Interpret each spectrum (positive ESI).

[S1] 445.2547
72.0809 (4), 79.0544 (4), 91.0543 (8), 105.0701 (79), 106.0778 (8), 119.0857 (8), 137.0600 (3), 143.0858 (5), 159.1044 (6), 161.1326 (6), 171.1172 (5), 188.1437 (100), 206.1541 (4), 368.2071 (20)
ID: Best ion formula, uncertain: C24H38NaO6+. Another ion of the same compound would help confirm this. Some main peaks are unassigned, so the spectrum may be mixed. Eluted at 2.8 min.

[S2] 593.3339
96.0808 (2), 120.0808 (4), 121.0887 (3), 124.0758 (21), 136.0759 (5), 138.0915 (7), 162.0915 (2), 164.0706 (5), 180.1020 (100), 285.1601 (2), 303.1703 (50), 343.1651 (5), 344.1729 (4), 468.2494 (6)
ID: [M+H]+ of C33H44N4O6, probably Urobilinogen, CCC1=C(C)C(Cc2[nH]c(Cc3[nH]c(CC4NC(=O)C(C)=C4CC)c(C)c3CCC(=O)O)c(CCC(=O)O)c2C)NC1=O. Class: Tetrapyrroles and derivatives. (p = 0.71). Eluted at 2.7 min.
Ranked candidates for C33H44N4O6 [M+H]+: Urobilinogen, CCC1=C(C)C(Cc2[nH]c(Cc3[nH]c(CC4NC(=O)C(C)=C4CC)c(C)c3CCC(=O)O)c(CCC(=O)O)c2C)NC1=O 0.71; CCC1=C(C)C(Cc2[nH]c(Cc3[nH]c(CC4NC(=O)C(CC)=C4C)c(C)c3CCC(=O)O)c(CCC(=O)O)c2C)NC1=O 0.06; not listed 0.23
Assigned peaks: 120.0808 C8H10N+; 124.0758 C7H10NO+; 136.0759 C8H10NO+; 138.0915 C8H12NO+; 164.0706 C9H10NO2+; 180.1020 C10H14NO2+; 303.1703 C17H23N2O3+; 343.1651 C19H23N2O4+; 468.2494 C26H34N3O5+ loss of C7H11NO

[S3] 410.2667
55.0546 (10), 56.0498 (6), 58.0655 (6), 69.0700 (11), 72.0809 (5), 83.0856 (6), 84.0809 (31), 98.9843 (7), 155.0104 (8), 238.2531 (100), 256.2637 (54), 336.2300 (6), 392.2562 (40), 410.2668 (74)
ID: Likely the lipid LPE O-14:1 (C19H40NO6P, [M+H]+). (p = 0.89). Eluted at 2.9 min.
Assigned peaks: 55.0546 C4H7+; 56.0498 C3H6N+; 58.0655 C3H8N+; 69.0700 C5H9+; 72.0809 C4H10N+; 83.0856 C6H11+; 84.0809 C5H10N+; 98.9843 H4O4P+; 155.0104 C3H8O5P+; 238.2531 C16H32N+ loss of C3H9O6P; 256.2637 C16H34NO+ loss of C3H7O5P; 336.2300 C16H35NO4P+ loss of C3H6O2; 392.2562 C19H39NO5P+ loss of H2O; 410.2668 precursor

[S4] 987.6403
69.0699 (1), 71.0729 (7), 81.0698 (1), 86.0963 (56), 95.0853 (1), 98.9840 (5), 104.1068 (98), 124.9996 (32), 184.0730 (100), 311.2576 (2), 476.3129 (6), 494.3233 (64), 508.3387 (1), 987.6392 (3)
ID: Best ion formula, uncertain: C48H97N2O14P2+. Class: Glycerophospholipids. (p = 0.88). Eluted at 2.9 min.
Assigned peaks: 86.0963 C5H12N+; 98.9840 H4O4P+; 104.1068 C5H14NO+; 124.9996 C2H6O4P+; 184.0730 C5H15NO4P+; 476.3129 C24H47NO6P+; 987.6392 precursor

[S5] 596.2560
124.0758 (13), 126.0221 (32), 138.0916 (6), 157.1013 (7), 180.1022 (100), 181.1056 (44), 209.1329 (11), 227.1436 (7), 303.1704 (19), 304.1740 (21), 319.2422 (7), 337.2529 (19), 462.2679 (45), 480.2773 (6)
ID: Tentatively 3-Sulfocholyltaurine, CC(CCC(=O)NCCS(=O)(=O)O)C1CCC2C3C(O)CC4CC(OS(=O)(=O)O)CCC4(C)C3CC(O)C12C or a related isomer (C26H45NO10S2, [M+H]+). Class: Steroids and steroid derivatives. (p = 0.52). Eluted at 2.8 min.
Ranked candidates for C26H45NO10S2 [M+H]+: 3-Sulfocholyltaurine, CC(CCC(=O)NCCS(=O)(=O)O)C1CCC2C3C(O)CC4CC(OS(=O)(=O)O)CCC4(C)C3CC(O)C12C 0.16; CC(CCC(=O)NCCS(=O)(=O)O)C1CCC2C3C(OS(=O)(=O)O)CC4CC(O)CCC4(C)C3CC(O)C12C 0.10; CC(CCC(=O)NCCS(=O)(=O)O)C1CCC2C3C(OS(=O)(=O)O)C(O)C4CC(O)CCC4(C)C3CCC12C 0.04; not listed 0.70
Assigned peaks: 124.0758 C7H10NO+; 126.0221 C2H8NO3S+; 138.0916 C8H12NO+; 157.1013 C12H13+; 180.1022 C10H14NO2+; 209.1329 C16H17+; 227.1436 C16H19O+; 304.1740 C18H26NOS+; 319.2422 C24H31+; 337.2529 C24H33O+

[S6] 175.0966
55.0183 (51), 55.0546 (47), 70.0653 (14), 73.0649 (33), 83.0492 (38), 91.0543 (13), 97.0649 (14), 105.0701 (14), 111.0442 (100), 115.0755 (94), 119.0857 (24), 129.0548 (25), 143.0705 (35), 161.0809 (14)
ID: Mass differences fit CH4O to 143.0705, C2H6O to 129.0548, C2H4O2 to 115.0755. Fragments with one fitting formula: 161.0809 C7H13O4+, 143.0705 C7H11O3+, 129.0548 C6H9O3+, 115.0755 C6H11O2+, 97.0649 C6H9O+, 83.0492 C5H7O+, 73.0649 C4H9O+, 70.0653 C4H8N+, 55.0546 C4H7+, 55.0183 C3H3O+. Formula: undetermined. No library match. Eluted at 2.5 min.

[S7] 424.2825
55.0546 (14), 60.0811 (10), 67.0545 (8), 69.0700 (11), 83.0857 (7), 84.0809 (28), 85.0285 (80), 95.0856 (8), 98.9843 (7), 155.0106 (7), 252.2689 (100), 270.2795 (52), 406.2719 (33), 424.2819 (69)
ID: Tentatively the lipid LPE O-15:1 (C20H42NO6P, [M+H]+). (p = 0.68). Eluted at 2.9 min.
Assigned peaks: 55.0546 C4H7+; 60.0811 C3H10N+; 67.0545 C5H7+; 69.0700 C5H9+; 83.0857 C6H11+; 84.0809 C5H10N+; 85.0285 C4H5O2+; 95.0856 C7H11+; 98.9843 H4O4P+; 155.0106 C3H8O5P+; 252.2689 C17H34N+ loss of C3H9O6P; 270.2795 C17H36NO+ loss of C3H7O5P; 406.2719 C20H41NO5P+ loss of H2O; 424.2819 precursor

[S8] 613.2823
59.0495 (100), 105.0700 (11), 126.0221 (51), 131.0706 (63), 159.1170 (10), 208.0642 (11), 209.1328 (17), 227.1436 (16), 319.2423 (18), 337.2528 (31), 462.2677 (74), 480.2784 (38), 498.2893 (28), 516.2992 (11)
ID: Tentatively 3-Sulfocholyltaurine, CC(CCC(=O)NCCS(=O)(=O)O)C1CCC2C3C(O)CC4CC(OS(=O)(=O)O)CCC4(C)C3CC(O)C12C or a related isomer (C26H45NO10S2, [M+NH4]+). Class: Steroids and steroid derivatives. (p = 0.52). Eluted at 2.8 min.
Ranked candidates for C26H45NO10S2 [M+NH4]+: 3-Sulfocholyltaurine, CC(CCC(=O)NCCS(=O)(=O)O)C1CCC2C3C(O)CC4CC(OS(=O)(=O)O)CCC4(C)C3CC(O)C12C 0.13; CC(CCC(=O)NCCS(=O)(=O)O)C1CCC2C3C(OS(=O)(=O)O)CC4CC(O)CCC4(C)C3CC(O)C12C 0.13; not listed 0.74
Assigned peaks: 59.0495 C3H7O+; 105.0700 C8H9+; 126.0221 C2H8NO3S+; 131.0706 C6H11O3+; 159.1170 C12H15+; 208.0642 C7H14NO4S+; 227.1436 C16H19O+; 516.2992 C26H46NO7S+ loss of H3NO3S

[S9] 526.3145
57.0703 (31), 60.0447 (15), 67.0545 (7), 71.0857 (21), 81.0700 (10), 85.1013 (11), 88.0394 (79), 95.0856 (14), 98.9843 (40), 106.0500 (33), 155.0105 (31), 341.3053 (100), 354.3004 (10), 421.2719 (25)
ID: Tentatively the lipid LPS 18:0 (C24H48NO9P, [M+H]+). (p = 0.70). Eluted at 2.8 min.
Assigned peaks: 57.0703 C4H9+; 60.0447 C2H6NO+; 67.0545 C5H7+; 71.0857 C5H11+; 81.0700 C6H9+; 85.1013 C6H13+; 88.0394 C3H6NO2+; 95.0856 C7H11+; 98.9843 H4O4P+; 106.0500 C3H8NO3+; 155.0105 C3H8O5P+; 341.3053 C21H41O3+ loss of C3H8NO6P; 354.3004 C21H40NO3+ loss of C3H9O6P; 421.2719 C21H42O6P+ loss of C3H7NO3

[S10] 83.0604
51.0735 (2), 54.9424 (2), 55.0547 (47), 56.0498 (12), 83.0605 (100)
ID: Ion C4H7N2+, likely [M+H]+ of C4H6N2; structure open. Eluted at 2.7 min.

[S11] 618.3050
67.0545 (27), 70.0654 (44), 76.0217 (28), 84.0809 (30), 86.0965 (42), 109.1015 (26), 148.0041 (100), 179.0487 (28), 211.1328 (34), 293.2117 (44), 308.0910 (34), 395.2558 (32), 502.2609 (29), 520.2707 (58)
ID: Fragments with one fitting formula: 109.1015 C8H13+, 86.0965 C5H12N+, 84.0809 C5H10N+, 70.0654 C4H8N+, 67.0545 C5H7+. Formula: undetermined. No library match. Eluted at 2.6 min.

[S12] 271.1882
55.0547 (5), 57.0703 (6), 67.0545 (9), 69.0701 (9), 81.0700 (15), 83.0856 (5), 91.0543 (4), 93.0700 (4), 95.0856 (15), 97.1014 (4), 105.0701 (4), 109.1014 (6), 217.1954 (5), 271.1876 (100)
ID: Ion C13H28NaO4+, likely [M+Na]+ of C13H28O4; structure open. Class: Organooxygen compounds. Another ion of the same compound would help confirm this. (p = 0.87). Eluted at 2.8 min.
Assigned peaks: 55.0547 C4H7+; 57.0703 C4H9+; 67.0545 C5H7+; 69.0701 C5H9+; 81.0700 C6H9+ loss of C7H19NaO4; 83.0856 C6H11+ loss of C7H17NaO4; 91.0543 C7H7+ loss of C6H21NaO4; 93.0700 C7H9+ loss of C6H19NaO4; 95.0856 C7H11+ loss of C6H17NaO4; 97.1014 C7H13+ loss of C6H15NaO4; 105.0701 C8H9+ loss of C5H19NaO4; 109.1014 C8H13+ loss of C5H15NaO4; 271.1876 precursor

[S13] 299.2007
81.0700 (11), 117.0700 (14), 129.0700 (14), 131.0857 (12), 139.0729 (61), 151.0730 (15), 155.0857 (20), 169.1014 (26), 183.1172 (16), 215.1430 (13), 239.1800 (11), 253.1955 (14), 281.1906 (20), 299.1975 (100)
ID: Mass differences fit H2O to 281.1906, CH2O2 to 253.1955, C2H4O2 to 239.1800. Fragments with one fitting formula: 169.1014 C13H13+, 155.0857 C12H11+, 131.0857 C10H11+, 129.0700 C10H9+, 117.0700 C9H9+, 81.0700 C6H9+. Formula: undetermined. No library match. Eluted at 2.6 min.

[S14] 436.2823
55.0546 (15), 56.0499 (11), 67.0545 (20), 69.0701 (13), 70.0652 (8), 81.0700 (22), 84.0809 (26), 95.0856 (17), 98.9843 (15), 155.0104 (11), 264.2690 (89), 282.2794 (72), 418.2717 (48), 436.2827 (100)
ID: Best ion formula, uncertain: C21H43NO6P+. Class: Glycerophospholipids. (p = 0.85). Eluted at 2.9 min.
Assigned peaks: 55.0546 C4H7+; 56.0499 C3H6N+; 67.0545 C5H7+; 69.0701 C5H9+; 70.0652 C4H8N+; 81.0700 C6H9+; 84.0809 C5H10N+; 95.0856 C7H11+; 98.9843 H4O4P+; 155.0104 C3H8O5P+; 264.2690 C18H34N+ loss of C3H9O6P; 282.2794 C18H36NO+ loss of C3H7O5P; 418.2717 C21H41NO5P+ loss of H2O; 436.2827 precursor

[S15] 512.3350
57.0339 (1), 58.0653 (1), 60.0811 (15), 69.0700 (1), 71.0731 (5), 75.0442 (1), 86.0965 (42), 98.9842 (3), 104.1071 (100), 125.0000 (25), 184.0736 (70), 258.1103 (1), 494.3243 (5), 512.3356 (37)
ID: Tentatively the lipid LPC 16:0;O (C24H50NO8P, [M+H]+). (p = 0.98). Eluted at 2.8 min.
Assigned peaks: 60.0811 C3H10N+; 86.0965 C5H12N+; 104.1071 C5H14NO+; 125.0000 C2H6O4P+; 184.0736 C5H15NO4P+; 494.3243 C24H49NO7P+ loss of H2O; 512.3356 precursor

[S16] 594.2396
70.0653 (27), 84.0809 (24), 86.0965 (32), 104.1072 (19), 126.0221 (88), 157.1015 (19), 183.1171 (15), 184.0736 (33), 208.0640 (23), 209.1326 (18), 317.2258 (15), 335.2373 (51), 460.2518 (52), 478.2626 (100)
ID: Fragments with one fitting formula: 157.1015 C12H13+, 104.1072 C5H14NO+, 86.0965 C5H12N+, 84.0809 C5H10N+, 70.0653 C4H8N+. Formula: undetermined. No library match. Eluted at 2.6 min.

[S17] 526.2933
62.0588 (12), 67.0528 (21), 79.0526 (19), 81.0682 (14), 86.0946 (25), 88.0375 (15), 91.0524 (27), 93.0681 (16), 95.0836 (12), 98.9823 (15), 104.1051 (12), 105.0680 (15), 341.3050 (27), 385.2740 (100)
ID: Composition C27H45NO7P+; not identified further. This scan alone may not settle the call. Eluted at 2.9 min.

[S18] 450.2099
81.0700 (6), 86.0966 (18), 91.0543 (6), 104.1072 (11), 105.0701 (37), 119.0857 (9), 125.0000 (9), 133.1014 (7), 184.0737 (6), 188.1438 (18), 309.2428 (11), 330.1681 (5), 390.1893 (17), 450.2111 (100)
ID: Mass differences fit C2H4O2 to 390.1893. Fragments with one fitting formula: 133.1014 C10H13+, 119.0857 C9H11+, 105.0701 C8H9+, 104.1072 C5H14NO+, 91.0543 C7H7+, 86.0966 C5H12N+, 81.0700 C6H9+. Candidate ion formulas, none certain: C21H33NNaO8+, score 0.26. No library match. Eluted at 2.8 min.

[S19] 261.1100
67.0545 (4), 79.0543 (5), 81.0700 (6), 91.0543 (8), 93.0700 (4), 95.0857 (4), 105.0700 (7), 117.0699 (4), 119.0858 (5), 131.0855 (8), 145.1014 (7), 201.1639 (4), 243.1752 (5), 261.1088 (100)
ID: Fragments with one fitting formula: 145.1014 C11H13+, 131.0855 C10H11+, 119.0858 C9H11+, 117.0699 C9H9+, 105.0700 C8H9+, 95.0857 C7H11+, 93.0700 C7H9+, 91.0543 C7H7+, 81.0700 C6H9+, 79.0543 C6H7+, 67.0545 C5H7+. Formula: undetermined. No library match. Eluted at 2.7 min.

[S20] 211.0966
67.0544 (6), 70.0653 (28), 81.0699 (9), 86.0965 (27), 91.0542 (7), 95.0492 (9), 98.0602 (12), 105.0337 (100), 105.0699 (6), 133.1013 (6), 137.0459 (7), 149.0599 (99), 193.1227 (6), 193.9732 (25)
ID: Fragments with one fitting formula: 133.1013 C10H13+, 105.0699 C8H9+, 95.0492 C6H7O+, 91.0542 C7H7+, 81.0699 C6H9+, 70.0653 C4H8N+, 67.0544 C5H7+. Formula: undetermined. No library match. Eluted at 2.5 min.

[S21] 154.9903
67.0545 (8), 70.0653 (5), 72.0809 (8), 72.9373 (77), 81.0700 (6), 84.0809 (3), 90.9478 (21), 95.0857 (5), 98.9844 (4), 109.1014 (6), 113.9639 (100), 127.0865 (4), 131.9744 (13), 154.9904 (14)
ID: Likely inorganic or metal-containing ion. (p = 0.80). Eluted at 2.7 min.

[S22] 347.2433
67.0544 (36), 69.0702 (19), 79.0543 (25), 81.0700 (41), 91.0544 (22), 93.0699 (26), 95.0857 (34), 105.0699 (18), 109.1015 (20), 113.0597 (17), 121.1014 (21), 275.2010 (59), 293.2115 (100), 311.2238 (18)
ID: Ion C18H35O6+, likely [M+H]+ of C18H34O6; structure open. Class: Fatty Acyls. (p = 0.97). Eluted at 2.6 min.
Ranked candidates for C18H34O6 [M+H]+: Phloionic acid, O=C(O)CCCCCCCC(O)C(O)CCCCCCCC(=O)O 0.30; not listed 0.70
Assigned peaks: 67.0544 C5H7+; 69.0702 C5H9+; 79.0543 C6H7+; 81.0700 C6H9+; 91.0544 C7H7+; 93.0699 C7H9+; 95.0857 C7H11+; 105.0699 C8H9+; 109.1015 C8H13+; 113.0597 C6H9O2+; 121.1014 C9H13+; 275.2010 C18H27O2+ loss of H8O4; 293.2115 C18H29O3+ loss of 3 H2O

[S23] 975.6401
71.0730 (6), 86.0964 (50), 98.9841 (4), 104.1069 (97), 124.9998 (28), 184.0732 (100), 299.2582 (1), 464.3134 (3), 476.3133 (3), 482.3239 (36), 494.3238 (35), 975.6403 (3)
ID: Fragments with one fitting formula: 104.1069 C5H14NO+, 86.0964 C5H12N+. Formula: undetermined. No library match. Eluted at 2.9 min.

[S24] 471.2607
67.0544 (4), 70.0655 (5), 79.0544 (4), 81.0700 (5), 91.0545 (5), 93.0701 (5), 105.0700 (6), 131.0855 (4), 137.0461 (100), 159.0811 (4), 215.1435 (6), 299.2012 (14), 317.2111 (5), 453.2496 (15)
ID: Mass differences fit H2O to 453.2496. Candidate ion formulas, none certain: C25H35N4O5+, score 0.75. The first would be C25H34N4O5 as [M+H]+. Under C25H35N4O5+: assigned ions: 453.2496 C25H33N4O4+, 317.2111 C20H29O3+, 299.2012 C20H27O2+, 215.1435 C15H19O+, 159.0811 C11H11O+, 137.0461 C5H5N4O+, 131.0855 C10H11+, 105.0700 C8H9+, 93.0701 C7H9+, 91.0545 C7H7+, 81.0700 C6H9+, 79.0544 C6H7+, 70.0655 C4H8N+, 67.0544 C5H7+. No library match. Eluted at 2.6 min.

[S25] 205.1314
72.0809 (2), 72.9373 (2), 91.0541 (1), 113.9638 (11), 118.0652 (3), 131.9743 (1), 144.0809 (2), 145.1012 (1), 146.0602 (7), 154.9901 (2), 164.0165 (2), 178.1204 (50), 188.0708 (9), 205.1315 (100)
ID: Best ion formula, uncertain: C10H18N2NaO+. (p = 0.77). Eluted at 2.5 min.
Assigned peaks: 118.0652 C8H8N+ loss of C2H10NNaO; 178.1204 C9H17NNaO+ loss of HCN; 205.1315 precursor

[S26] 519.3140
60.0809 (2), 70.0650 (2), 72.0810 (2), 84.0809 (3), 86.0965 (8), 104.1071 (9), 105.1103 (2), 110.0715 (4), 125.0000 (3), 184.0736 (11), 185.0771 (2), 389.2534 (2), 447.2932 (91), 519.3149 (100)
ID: Best ion formula, uncertain: C24H48NaO10+. (p = 0.59). Eluted at 2.7 min.
Ranked candidates for C24H48O10 [M+Na]+: CC(O)COC(C)COC(C)COC(C)COC(C)COC(C)COC(C)COCCC(=O)O 0.13; CC(O)COC(C)COC(C)COC(C)COC(C)COC(C)COC(C)COC(C)C(=O)O (in silico) 0.06; O=C(O)CCOCCCOCCCOCCCOCCCOCCCOCCCOCCCO (in silico) 0.03; not listed 0.78
Assigned peaks: 184.0736 C9H12O4+•; 447.2932 C21H44NaO8+ loss of C3H4O2; 519.3149 precursor

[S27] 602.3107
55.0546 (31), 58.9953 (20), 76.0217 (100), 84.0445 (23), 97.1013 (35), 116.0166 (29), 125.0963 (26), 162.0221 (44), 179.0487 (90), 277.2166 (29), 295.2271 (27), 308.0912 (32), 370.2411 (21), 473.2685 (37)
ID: Ion C28H48N3O9S+, likely [M+H]+ of C28H47N3O9S; structure open. Class: Carboxylic acids and derivatives. (p = 0.83). Eluted at 2.6 min.
Assigned peaks: 55.0546 C4H7+; 58.9953 C2H3S+; 76.0217 C2H6NS+; 84.0445 C4H6NO+; 97.1013 C7H13+; 116.0166 C4H6NOS+; 125.0963 C8H13O+; 162.0221 C5H8NO3S+; 277.2166 C18H29O2+; 295.2271 C18H31O3+; 370.2411 C20H36NO3S+; 473.2685 C23H41N2O6S+ loss of C5H7NO3

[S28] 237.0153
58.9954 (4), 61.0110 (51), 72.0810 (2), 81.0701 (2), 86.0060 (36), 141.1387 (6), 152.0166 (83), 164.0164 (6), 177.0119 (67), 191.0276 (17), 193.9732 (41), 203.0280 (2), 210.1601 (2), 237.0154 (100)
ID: Tentatively 2-(4,5-dihydro-1,3-thiazol-2-yl)-1,3-benzothiazol-6-ol, Oc1ccc2nc(C3=NCCS3)sc2c1 (C10H8N2OS2, [M+H]+). Class: Benzothiazoles. (p = 0.51). Eluted at 2.6 min.
Ranked candidates for C10H8N2OS2 [M+H]+: 2-(4,5-dihydro-1,3-thiazol-2-yl)-1,3-benzothiazol-6-ol, Oc1ccc2nc(C3=NCCS3)sc2c1 0.51; 2-(4,5-dihydro-1,3-thiazol-2-yl)-1,2-benzothiazol-3-one, O=c1c2ccccc2sn1C1=NCCS1 0.04; 2-(4,5-dihydro-1,3-thiazol-2-yl)-1,3-benzothiazol-4-ol, Oc1cccc2sc(C3=NCCS3)nc12 0.04; not listed 0.41
Assigned peaks: 58.9954 C2H3S+ loss of C8H6N2OS; 61.0110 C2H5S+ loss of C8H4N2OS; 86.0060 C3H4NS+ loss of C7H5NOS; 152.0166 C7H6NOS+ loss of C3H3NS; 164.0164 C8H6NOS+ loss of C2H3NS; 177.0119 C8H5N2OS+ loss of C2H4S; 191.0276 C9H7N2OS+ loss of CH2S; 237.0154 precursor

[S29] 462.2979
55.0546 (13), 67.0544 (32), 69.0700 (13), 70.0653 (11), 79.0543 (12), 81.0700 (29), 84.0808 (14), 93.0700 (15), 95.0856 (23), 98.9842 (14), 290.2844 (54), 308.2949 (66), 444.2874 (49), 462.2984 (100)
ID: Likely the lipid LPE O-18:3 (C23H44NO6P, [M+H]+). (p = 0.85). Eluted at 2.9 min.
Assigned peaks: 55.0546 C4H7+; 67.0544 C5H7+; 69.0700 C5H9+; 70.0653 C4H8N+; 79.0543 C6H7+; 81.0700 C6H9+; 84.0808 C5H10N+; 93.0700 C7H9+; 95.0856 C7H11+; 98.9842 H4O4P+; 290.2844 C20H36N+ loss of C3H9O6P; 308.2949 C20H38NO+ loss of C3H7O5P; 444.2874 C23H43NO5P+ loss of H2O; 462.2984 precursor

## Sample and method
Source: Mus musculus
Acquired on: Q Exactive
Setting: 2.5 cm from anus
Material: large intestine tissue
Treatment: uninfected control
Method: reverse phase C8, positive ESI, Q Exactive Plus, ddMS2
Time: 12 days post infection
Health: healthy
Project: Mice GIMap Large-Intestine Positive
